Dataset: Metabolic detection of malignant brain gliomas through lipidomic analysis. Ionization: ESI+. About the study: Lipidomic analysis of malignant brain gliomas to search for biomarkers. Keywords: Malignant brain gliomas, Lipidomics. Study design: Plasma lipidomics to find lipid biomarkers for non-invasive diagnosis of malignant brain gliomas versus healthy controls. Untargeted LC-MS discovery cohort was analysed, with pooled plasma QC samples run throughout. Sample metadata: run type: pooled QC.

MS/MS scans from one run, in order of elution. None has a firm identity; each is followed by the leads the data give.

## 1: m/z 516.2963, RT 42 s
202.1440:100[C10H20NO3+] 516.2961:81[precursor] 116.0711:34[C5H10NO2+] 189.0912:16[C12H13O2+] 151.0755:15[C9H11O2+ from *Cc1ccc(OC)c(OC)c1] 399.1398:14 74.0608:10[C3H8NO+] 165.0914:9[C10H13O2+] 370.2014:8[C22H28NO4+ (loss of C7H14O3)] 203.1475:7 327.1595:7[C20H23O4+ (loss of C9H19NO3)] 98.9196:6 96.9225:5 412.2113:5[C24H30NO5+ (loss of C5H12O2)] 58.0660:4[C3H8N+]
ID: Likely COc1ccc(CC2c3cc(OC)c(OC)cc3CC[N+]2(C)CCC(=O)OCCCCCO)cc1OC (C29H42NO7, [M]+). (p = 0.75).
Chance of each structure for C29H42NO7 [M]+: COc1ccc(CC2c3cc(OC)c(OC)cc3CC[N+]2(C)CCC(=O)OCCCCCO)cc1OC, p=75%; something else, p=25%

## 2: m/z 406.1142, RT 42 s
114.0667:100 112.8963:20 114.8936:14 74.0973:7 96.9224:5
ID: Low-mass fragments fit 74.0973 C4H12N+.

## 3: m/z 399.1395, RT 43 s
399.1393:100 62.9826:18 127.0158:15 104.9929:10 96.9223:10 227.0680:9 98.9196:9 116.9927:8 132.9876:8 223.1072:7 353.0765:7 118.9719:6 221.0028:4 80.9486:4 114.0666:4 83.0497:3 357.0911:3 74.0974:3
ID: Neutral losses: C6H8O6 to 223.1072. Low-mass fragments fit 83.0497 C5H7O+, 74.0974 C4H12N+.

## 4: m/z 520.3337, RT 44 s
89.0604:100[C4H9O2+] 133.0862:53[C6H13O3+] 503.3064:43[C22H47O12+ (loss of NH3)] 112.8961:42 130.1592:28 74.0972:24 177.1124:16[C8H17O4+] 96.9224:15 114.8936:12 520.3365:12[precursor] 87.0447:10[C4H7O2+] 504.3112:8
ID: Tentative composition C22H50NO12+. (p = 0.84)

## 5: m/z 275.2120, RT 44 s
126.1280:100[C8H16N+ (loss of C9H11NO)] 275.2115:24[precursor] 98.9195:6 56.0504:5[C3H6N+] 127.1315:5 96.9224:5 85.0291:5
ID: Tentatively Ropivacaine, CCCN1CCCCC1C(=O)Nc1c(C)cccc1C or a related isomer (C17H26N2O, [M+H]+). A better scan would help confirm this. (p = 0.53).
Chance of each structure for C17H26N2O [M+H]+: Ropivacaine, CCCN1CCCCC1C(=O)Nc1c(C)cccc1C, p=36%; something else, p=64%

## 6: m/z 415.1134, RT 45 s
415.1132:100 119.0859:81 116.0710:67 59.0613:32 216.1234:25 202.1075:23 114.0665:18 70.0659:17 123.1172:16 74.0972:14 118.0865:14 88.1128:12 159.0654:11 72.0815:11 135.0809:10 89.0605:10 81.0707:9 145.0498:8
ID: Ranked ion formulas (unconfirmed): C20H19N2O8+, score 0.52. If right, neutral C20H18N2O8, [M+H]+. Under C20H19N2O8+: assigned ions: 159.0654 C7H11O4+, 145.0498 C6H9O4+, 135.0809 C9H11O+, 119.0859 C9H11+, 116.0710 C5H10NO2+, 89.0605 C4H9O2+, 81.0707 C6H9+, 72.0815 C4H10N+, 70.0659 C4H8N+, 59.0613 C2H7N2+.

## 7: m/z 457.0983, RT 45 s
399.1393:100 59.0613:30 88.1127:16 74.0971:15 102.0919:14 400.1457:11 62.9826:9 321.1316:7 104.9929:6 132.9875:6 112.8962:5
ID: Low-mass fragments fit 88.1127 C5H14N+, 74.0971 C4H12N+, 59.0613 C2H7N2+.

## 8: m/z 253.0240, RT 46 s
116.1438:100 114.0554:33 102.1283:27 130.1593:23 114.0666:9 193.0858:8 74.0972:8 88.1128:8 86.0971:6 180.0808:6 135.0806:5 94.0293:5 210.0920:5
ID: Low-mass fragments fit 114.0554 C5H8NO2+.

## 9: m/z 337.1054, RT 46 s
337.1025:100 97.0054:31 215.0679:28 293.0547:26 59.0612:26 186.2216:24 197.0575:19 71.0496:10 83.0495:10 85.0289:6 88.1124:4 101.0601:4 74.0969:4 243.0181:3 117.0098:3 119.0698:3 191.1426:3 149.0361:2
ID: Low-mass fragments fit 119.0698 C5H11O3+, 88.1124 C5H14N+, 85.0289 C4H5O2+, 74.0969 C4H12N+, 59.0612 C2H7N2+.

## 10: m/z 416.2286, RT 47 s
119.0859:100[C9H11+] 416.2289:97[precursor] 216.1233:81[C10H18NO4+] 59.0613:76 123.1172:38[C9H15+] 202.1076:34[C9H16NO4+] 159.0653:28[C7H11O4+] 74.0972:25[C4H12N+] 81.0706:22[C6H9+] 88.1128:19[C5H14N+] 120.0893:18 102.0919:14[C5H12NO+] 115.0394:14[C5H7O3+] 145.0499:12[C6H9O4+] 99.0446:12[C5H7O2+] 327.1594:11[C20H23O4+ (loss of H11NO4)] 84.0815:11[C5H10N+] 151.0755:6[C9H11O2+]
ID: C20H34NO8+; most likely C20H33NO8 as [M+H]+. No structure assigned. A better scan would help confirm this. (p = 0.88)

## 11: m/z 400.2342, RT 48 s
119.0495:100[C8H7O+] 59.0613:46 102.1283:24 74.0972:18 88.1128:15 345.1465:14 324.0708:11 207.1228:11[C9H19O5+ (loss of C11H15NO2)] 116.1438:10 219.1743:8[C15H23O+ (loss of C5H11NO6)] 163.1116:8[C11H15O+] 107.0496:7[C7H7O+] 189.0313:6 91.0548:6[C7H7+] 171.1020:6[C9H15O3+] 265.1072:6 85.0293:5[C4H5O2+] 83.0500:5[C5H7O+]
ID: Tentative composition C20H34NO7+. (p = 0.54)

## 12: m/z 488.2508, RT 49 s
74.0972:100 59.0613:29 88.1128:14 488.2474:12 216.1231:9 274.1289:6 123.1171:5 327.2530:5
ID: Low-mass fragments fit 88.1128 C5H14N+, 74.0972 C4H12N+, 59.0613 C2H7N2+.

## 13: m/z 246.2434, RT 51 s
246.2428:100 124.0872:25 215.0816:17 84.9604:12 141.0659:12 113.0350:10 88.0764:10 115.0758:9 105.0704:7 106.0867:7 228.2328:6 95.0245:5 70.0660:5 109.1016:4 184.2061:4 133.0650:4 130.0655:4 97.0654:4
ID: Composition C14H32NO2+; not identified further. A better scan would help confirm this.

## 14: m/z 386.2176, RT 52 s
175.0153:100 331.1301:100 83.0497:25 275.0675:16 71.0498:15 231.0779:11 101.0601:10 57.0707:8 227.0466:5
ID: Composition C19H32NO7+; not identified further. A better scan would help confirm this. Some main peaks are unassigned, so the spectrum may be mixed.

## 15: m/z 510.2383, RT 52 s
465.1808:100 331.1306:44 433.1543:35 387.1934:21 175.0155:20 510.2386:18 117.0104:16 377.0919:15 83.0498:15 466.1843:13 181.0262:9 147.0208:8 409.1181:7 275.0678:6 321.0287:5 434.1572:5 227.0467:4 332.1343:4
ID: Neutral losses: C2H7N to 465.1808. Low-mass fragments fit 83.0498 C5H7O+.
